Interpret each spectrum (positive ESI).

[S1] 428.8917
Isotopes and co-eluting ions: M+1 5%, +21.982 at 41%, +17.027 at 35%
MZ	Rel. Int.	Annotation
318.9218	113
217.0360	12
208.9534	299	C3H8Cl2O4P+
116.9949	24
98.9843	1000
80.9480	11
74.9998	85
Call: Likely Tris(1,3-dichloro-2-propyl) phosphate, O=P(OC(CCl)CCl)(OC(CCl)CCl)OC(CCl)CCl (C9H15Cl6O4P, [M+H]+). Class: Organic phosphoric acids and derivatives. (p = 0.79). RT = 49 s Energy setting: 30.
Possible structures for C9H15Cl6O4P [M+H]+ (probability): Tris(1,3-dichloro-2-propyl) phosphate, O=P(OC(CCl)CCl)(OC(CCl)CCl)OC(CCl)CCl: 0.79; none of these: 0.21

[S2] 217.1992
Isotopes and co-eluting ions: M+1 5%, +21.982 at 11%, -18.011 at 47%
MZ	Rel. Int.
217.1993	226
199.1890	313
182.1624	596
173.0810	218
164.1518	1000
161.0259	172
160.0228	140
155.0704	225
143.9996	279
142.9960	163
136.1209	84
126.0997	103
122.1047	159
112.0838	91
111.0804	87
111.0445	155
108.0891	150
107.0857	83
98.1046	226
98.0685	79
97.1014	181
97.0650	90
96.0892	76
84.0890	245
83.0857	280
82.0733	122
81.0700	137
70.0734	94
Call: Composition C12H26NO2+; not identified further. What was isolated is the M+1 isotope of that ion. RT = 30 s Energy setting: 30.

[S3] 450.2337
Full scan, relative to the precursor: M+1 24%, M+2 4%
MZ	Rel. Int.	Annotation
433.2071	1000	C20H33O10+ (NH3 lost)
389.1810	102	C18H29O9+ (C2H7NO lost)
345.1538	19
261.1338	24
217.1073	140	C10H17O5+
199.0971	15
173.0811	166	C8H13O4+
155.0703	700	C8H11O3+
129.0549	12
127.0754	17
111.0442	84	C6H7O2+
83.0493	21
Call: Likely 1,4,7,14,17,20-hexaoxacyclohexacosane-8,13,21,26-tetrone, O=C1CCCCC(=O)OCCOCCOC(=O)CCCCC(=O)OCCOCCO1 (C20H32O10, [M+NH4]+). Class: Carboxylic acids and derivatives. (p = 0.73). RT = 30 s Energy setting: 30.
Possible structures for C20H32O10 [M+NH4]+ (probability): 1,4,7,14,17,20-hexaoxacyclohexacosane-8,13,21,26-tetrone, O=C1CCCCC(=O)OCCOCCOC(=O)CCCCC(=O)OCCOCCO1: 0.73; none of these: 0.27

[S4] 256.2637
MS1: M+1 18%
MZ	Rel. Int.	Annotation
256.2637	1000	C16H34NO+ (precursor)
212.9316	6
88.0758	31	C4H10NO+ (C12H24 lost)
70.0652	6	C4H8N+ (C12H26O lost)
Call: Ion C16H34NO+, likely [M+H]+ of C16H33NO; structure open. (p = 0.77). RT = 45 s Energy setting: 30.
Possible structures for C16H33NO [M+H]+ (probability): Palmitamide, CCCCCCCCCCCCCCCC(N)=O: 0.10; none of these: 0.90

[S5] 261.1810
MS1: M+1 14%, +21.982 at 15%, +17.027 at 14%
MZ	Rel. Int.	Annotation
261.1814	343	C12H25N2O4+ (precursor)
219.1820	23
198.1848	111
185.1776	890
181.1590	49
168.1509	44
163.1485	79
161.1330	27
161.0597	42
156.1384	155	C9H18NO+ (C3H7NO3 lost)
142.1227	635	C8H16NO+ (C4H9NO3 lost)
128.1071	758	C7H14NO+ (C5H11NO3 lost)
121.1013	19
115.0993	176
114.0915	302	C6H12NO+ (C6H13NO3 lost)
112.0883	21
111.0810	19
101.0838	21
100.0756	190	C5H10NO+ (C7H15NO3 lost)
98.0727	451
97.1014	26
95.0857	57	C7H11+ (C5H14N2O4 lost)
86.0601	396	C4H8NO+ (C8H17NO3 lost)
84.0571	26
83.0856	74	C6H11+ (C6H14N2O4 lost)
81.0700	28
73.0522	45
72.0445	1000	C3H6NO+ (C9H19NO3 lost)
Call: Ion C12H25N2O4+, likely [M+H]+ of C12H24N2O4; structure open. (p = 0.88). RT = 41 s Energy setting: 30.

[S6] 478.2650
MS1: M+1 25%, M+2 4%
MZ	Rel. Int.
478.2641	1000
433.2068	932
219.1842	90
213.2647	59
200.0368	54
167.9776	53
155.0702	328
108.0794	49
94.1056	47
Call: Mass differences fit C2H7N to 433.2068. Formula candidates: C22H40NO10+ (score 0.75, explains 59%). Assuming C22H40NO10+: fragment formulas: 433.2068 C20H33O10+, 167.9776 C2H2NO8+, 155.0702 C8H11O3+. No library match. RT = 31 s Energy setting: 30.

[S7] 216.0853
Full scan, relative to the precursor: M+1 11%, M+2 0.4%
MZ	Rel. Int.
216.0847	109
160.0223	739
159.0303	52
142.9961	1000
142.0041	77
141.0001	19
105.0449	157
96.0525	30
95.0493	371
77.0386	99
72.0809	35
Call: Mass differences fit C4H8 to 160.0223. Fragments with one fitting formula: 105.0449 C6H5N2+, 95.0493 C6H7O+, 77.0386 C6H5+. Formula: undetermined. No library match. RT = 20 s Energy setting: 30.

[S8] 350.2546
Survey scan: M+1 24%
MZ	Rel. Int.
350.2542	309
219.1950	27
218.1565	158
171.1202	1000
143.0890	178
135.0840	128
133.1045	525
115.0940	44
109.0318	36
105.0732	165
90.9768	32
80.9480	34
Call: Formula candidates: C18H40NOS2+ (score 0.12, explains 69%). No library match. RT = 8 s Energy setting: 30.

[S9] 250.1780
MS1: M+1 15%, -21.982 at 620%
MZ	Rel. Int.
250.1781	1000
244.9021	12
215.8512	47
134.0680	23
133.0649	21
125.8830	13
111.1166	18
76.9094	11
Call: Composition C13H25NNaO2+; not identified further. This ion alone may not settle the call. RT = 36 s Energy setting: 30.

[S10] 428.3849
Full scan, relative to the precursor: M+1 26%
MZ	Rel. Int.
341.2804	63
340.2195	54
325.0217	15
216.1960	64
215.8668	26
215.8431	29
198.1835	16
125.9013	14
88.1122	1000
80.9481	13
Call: Formula candidates: C24H50N3O3+ (score 0.75, explains 59%). The first would be C24H49N3O3 as [M+H]+. Assuming C24H50N3O3+: main product ions: 341.2804 C19H37N2O3+, 216.1960 C12H26NO2+, 88.1122 C5H14N+. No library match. RT = 44 s Energy setting: 30.

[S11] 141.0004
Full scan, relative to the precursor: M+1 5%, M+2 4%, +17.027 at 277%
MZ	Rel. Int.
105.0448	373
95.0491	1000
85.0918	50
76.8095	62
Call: Composition C6H5O2S+; not identified further. A better scan would help confirm this. Some main peaks are unassigned, so the spectrum may be mixed. RT = 7 s Energy setting: 30.

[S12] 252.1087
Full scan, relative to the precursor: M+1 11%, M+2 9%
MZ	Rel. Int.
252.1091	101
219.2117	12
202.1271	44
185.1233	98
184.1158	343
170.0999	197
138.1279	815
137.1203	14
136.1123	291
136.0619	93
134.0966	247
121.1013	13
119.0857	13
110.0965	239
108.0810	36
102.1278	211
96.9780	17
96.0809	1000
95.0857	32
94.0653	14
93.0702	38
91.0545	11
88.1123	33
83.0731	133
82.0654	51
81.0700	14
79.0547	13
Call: Fragments with one fitting formula: 136.0619 C5H6N5+, 82.0654 C5H8N+. Formula candidates: C10H22NO2S2+ (score 0.35, explains 93%). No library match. RT = 23 s Energy setting: 30.

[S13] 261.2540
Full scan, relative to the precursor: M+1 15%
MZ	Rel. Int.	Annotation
239.7988	28
237.7500	31
216.1961	1000	C12H26NO2+ (C2H7N lost)
199.1703	126
198.1853	299	C12H24NO+ (C2H9NO lost)
190.8513	31
181.1587	374
173.0820	40
167.8075	31
163.1485	394
155.0708	113
123.9739	36
111.0804	54	C7H11O+ (C7H22N2O lost)
109.1015	49	C8H13+ (C6H20N2O2 lost)
97.1008	36
83.0859	161	C6H11+ (C8H22N2O2 lost)
Call: Tentative composition C14H33N2O2+. (p = 0.53). RT = 30 s Energy setting: 30.

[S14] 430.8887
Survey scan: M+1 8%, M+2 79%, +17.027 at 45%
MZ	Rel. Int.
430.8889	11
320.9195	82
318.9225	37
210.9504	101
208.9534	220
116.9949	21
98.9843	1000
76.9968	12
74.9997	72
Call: Likely Tris(1,3-dichloro-2-propyl) phosphate, O=P(OC(CCl)CCl)(OC(CCl)CCl)OC(CCl)CCl (C9H15Cl6O4P, [M+H]+). What was isolated is the M+2 isotope of that ion. (p = 0.74). RT = 46 s Energy setting: 30.

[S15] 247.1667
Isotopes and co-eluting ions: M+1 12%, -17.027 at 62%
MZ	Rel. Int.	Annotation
247.1664	38	C12H19N6+ (precursor)
165.1144	18
148.0870	40
124.0871	1000	C6H10N3+ (C6H9N3 lost)
Call: Tentative composition C12H19N6+. (p = 0.70). RT = 6 s Energy setting: 30.

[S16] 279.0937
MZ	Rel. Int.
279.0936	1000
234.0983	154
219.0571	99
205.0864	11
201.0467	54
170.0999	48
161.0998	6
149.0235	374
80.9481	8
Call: Composition C18H16OP+; not identified further. The spectrum may be mixed. RT = 35 s Energy setting: 30.

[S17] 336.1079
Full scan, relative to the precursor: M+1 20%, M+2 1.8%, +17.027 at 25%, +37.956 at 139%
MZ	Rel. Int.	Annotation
336.1086	34	C16H18NO7+ (precursor)
305.0895	32
304.0823	37
160.0758	1000	C10H10NO+ (C6H8O6 lost)
146.0600	18
145.0524	83
132.0441	12
130.0653	62	C9H8N+
128.0497	16
117.0575	28
Call: [M+H]+ of C16H17NO7; a weak lead is COn1cc(CC2(O)C(=O)OC3C(O)COC32O)c2ccccc21 or something close to it. (p = 0.55). RT = 28 s Energy setting: 30.
Possible structures for C16H17NO7 [M+H]+ (probability): COn1cc(CC2(O)C(=O)OC3C(O)COC32O)c2ccccc21: 0.55; none of these: 0.45

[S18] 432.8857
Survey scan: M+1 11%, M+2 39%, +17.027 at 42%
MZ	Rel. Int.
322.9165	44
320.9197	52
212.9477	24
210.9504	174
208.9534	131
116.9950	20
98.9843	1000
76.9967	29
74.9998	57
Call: Likely inorganic or metal-containing ion. (p = 0.80). RT = 46 s Energy setting: 30.

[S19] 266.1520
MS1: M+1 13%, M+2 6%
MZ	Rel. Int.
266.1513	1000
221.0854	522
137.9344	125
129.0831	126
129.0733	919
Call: Likely siloxane background ion. A better scan would help confirm this. (p = 0.93). RT = 33 s Energy setting: 30.

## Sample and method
Organism: Arabidopsis thaliana
Mass spectrometer: Thermo Q Exactive HF hybrid Orbitrap
Sample: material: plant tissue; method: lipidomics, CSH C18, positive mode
Dataset: Arabidopsis Nit1 knockout metabolomics
